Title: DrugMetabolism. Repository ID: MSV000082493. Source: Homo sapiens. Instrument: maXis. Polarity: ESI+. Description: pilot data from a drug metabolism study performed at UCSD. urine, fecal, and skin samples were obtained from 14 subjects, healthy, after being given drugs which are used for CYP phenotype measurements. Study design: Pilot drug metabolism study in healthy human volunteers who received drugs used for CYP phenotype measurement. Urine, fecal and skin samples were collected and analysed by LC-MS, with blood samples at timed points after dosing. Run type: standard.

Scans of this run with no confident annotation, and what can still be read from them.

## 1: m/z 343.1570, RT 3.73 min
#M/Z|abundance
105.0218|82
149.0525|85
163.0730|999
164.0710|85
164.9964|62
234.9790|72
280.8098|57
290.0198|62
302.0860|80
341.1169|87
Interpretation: [M+H]+ of C20H22O5; best candidate, uncertain: Di(propylene glycol) dibenzoate, CC(COCC(C)OC(=O)c1ccccc1)OC(=O)c1ccccc1. Class: Benzene and substituted derivatives. This scan alone may not settle the call.
Fragment ions: 163.0730: C10H11O2+ loss of C10H12O3
Candidates for C20H22O5 [M+H]+, with the chance of each: 56% Di(propylene glycol) dibenzoate, CC(COCC(C)OC(=O)c1ccccc1)OC(=O)c1ccccc1 | 10% 2-(2-benzoyloxypropoxy)propyl benzoate, CC(COC(=O)c1ccccc1)OCC(C)OC(=O)c1ccccc1 | 9% 3-(3-benzoyloxypropoxy)propyl benzoate, O=C(OCCCOCCCOC(=O)c1ccccc1)c1ccccc1 | 8% 2-(1-benzoyloxypropan-2-yloxy)propyl benzoate, CC(COC(=O)c1ccccc1)OC(C)COC(=O)c1ccccc1 | 17% other

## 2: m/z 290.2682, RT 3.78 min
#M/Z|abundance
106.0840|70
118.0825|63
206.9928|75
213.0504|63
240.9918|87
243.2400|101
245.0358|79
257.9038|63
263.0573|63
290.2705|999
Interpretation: Best ion formula, uncertain: C16H36NO3+. This scan alone may not settle the call.

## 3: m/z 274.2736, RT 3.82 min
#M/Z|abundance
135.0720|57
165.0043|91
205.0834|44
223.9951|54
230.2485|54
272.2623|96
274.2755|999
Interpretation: Best ion formula, uncertain: C16H36NO2+.

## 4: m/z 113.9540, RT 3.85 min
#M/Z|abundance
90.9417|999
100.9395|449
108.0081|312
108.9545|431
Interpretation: Likely inorganic or metal-containing ion. This scan alone may not settle the call.

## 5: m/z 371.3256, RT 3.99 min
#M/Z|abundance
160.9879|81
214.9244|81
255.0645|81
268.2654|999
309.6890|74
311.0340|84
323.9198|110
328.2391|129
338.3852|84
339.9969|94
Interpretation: Composition C21H43N2O3+; not identified further. This scan alone may not settle the call.

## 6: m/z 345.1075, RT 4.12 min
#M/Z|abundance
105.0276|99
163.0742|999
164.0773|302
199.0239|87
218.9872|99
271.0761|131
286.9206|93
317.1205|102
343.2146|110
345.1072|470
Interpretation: Tentative formulas, best first: C17H17N2O6+, score 0.39. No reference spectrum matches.

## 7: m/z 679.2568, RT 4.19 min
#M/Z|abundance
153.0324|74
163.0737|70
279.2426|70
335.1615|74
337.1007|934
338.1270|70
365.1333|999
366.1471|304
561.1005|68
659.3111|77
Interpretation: Tentative formulas, best first: C26H48O18P+, score 0.11. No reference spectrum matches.

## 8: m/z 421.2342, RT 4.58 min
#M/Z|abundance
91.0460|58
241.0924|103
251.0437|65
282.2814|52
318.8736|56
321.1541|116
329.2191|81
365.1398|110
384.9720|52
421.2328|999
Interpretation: Best ion formula, uncertain: C18H39NaO7P+. This scan alone may not settle the call.

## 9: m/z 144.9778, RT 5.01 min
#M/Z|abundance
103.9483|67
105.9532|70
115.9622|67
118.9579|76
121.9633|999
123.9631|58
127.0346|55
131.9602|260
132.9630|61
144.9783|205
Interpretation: Likely inorganic or metal-containing ion.

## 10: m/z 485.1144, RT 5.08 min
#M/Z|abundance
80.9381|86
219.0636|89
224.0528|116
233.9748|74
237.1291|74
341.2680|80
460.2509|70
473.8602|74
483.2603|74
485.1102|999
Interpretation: Best ion formula, uncertain: C23H21F3N2NaO3S+. Another ion of the same compound would help confirm this.

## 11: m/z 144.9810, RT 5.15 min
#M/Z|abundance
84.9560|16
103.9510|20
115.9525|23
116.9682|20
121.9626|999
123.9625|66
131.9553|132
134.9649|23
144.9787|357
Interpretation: Likely inorganic or metal-containing ion. This scan alone may not settle the call.

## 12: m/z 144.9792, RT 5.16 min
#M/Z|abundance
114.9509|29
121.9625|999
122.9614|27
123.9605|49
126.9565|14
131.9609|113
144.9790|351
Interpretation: Likely inorganic or metal-containing ion. This scan alone may not settle the call.

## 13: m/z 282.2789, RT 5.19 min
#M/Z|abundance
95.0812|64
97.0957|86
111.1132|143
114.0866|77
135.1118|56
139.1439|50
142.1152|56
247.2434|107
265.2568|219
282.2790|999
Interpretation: Composition C18H36NO+; not identified further.

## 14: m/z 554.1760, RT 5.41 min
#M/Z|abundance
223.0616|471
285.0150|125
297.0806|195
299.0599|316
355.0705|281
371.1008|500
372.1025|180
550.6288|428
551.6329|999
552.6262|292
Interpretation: Likely siloxane background ion.

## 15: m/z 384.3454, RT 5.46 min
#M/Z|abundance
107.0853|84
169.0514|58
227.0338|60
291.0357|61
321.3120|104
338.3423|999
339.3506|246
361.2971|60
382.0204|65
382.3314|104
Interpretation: Best ion formula, uncertain: C23H46NO3+.
Fragment ions: 107.0853: C8H11+ | 321.3120: C22H41O+ loss of CH5NO2 | 338.3423: C22H44NO+ loss of CH2O2
